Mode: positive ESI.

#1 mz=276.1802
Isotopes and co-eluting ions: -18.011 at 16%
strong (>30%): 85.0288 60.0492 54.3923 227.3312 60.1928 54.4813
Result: Ion formula C13H26NO5+; adduct and structure open. Much of the strong signal is not assigned to this ion. tR 201 s. Collision energy 50.

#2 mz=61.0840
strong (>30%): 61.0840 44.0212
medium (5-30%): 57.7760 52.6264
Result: Ion formula probably C3H10N+. What was isolated is the M+1 isotope of that ion. The spectrum may be mixed. tR 201 s. Collision energy 50.

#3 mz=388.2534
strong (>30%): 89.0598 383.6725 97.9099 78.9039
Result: Likely Octaethylene glycol, OCCOCCOCCOCCOCCOCCOCCOCCO (C16H34O9, [M+NH4]+). Much of the strong signal is not assigned to this ion. tR 201 s. Collision energy 50.

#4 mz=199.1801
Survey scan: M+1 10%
strong (>30%): 74.0963 [C4H12N+ (loss of C7H11NO)]
medium (5-30%): 55.0541 [C4H7+ (loss of C7H16N2O)] 46.0941 161.0172 58.5347 58.8356 69.2905
Result: Ion C11H23N2O+, likely [M+H]+ of C11H22N2O; structure open. Estimated probability 0.72. tR 201 s. Collision energy 50.
Structure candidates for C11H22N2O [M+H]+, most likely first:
  3-cyclohexyl-1,1-diethylurea, CCN(CC)C(=O)NC1CCCCC1, p=0.32
  none of these, p=0.68

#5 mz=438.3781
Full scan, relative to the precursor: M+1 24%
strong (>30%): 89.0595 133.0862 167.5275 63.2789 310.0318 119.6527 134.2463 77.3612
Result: Ion formula probably C23H52NO6+. Much of the strong signal is not assigned to this ion. tR 202 s. Collision energy 50.

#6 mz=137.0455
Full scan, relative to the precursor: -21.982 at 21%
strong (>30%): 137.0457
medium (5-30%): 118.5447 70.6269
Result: Ion formula C5H5N4O+; adduct and structure open. A better scan would help confirm this. tR 202 s. Collision energy 50.

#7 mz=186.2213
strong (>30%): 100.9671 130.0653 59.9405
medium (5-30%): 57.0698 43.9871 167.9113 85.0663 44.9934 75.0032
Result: Ion formula probably C12H28N+. Much of the strong signal is not assigned to this ion. The spectrum may be mixed. tR 202 s. Collision energy 50.

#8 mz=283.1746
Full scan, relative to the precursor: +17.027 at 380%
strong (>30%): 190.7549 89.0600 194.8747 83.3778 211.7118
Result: Ion formula C12H27O7+; adduct and structure open. A better scan would help confirm this. Much of the strong signal is not assigned to this ion. tR 202 s. Collision energy 50.

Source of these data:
Source: Homo sapiens (uninfected)
Mass spectrometer: Thermo Orbitrap Exploris 240
Run details: time: 8 h; health: uninfected; dose: 41 µM; material: red blood cells; chromatography: HILIC; Atlantis Premier BEH Z-HILIC (100 x 2.1mm, 1.7um)
Title: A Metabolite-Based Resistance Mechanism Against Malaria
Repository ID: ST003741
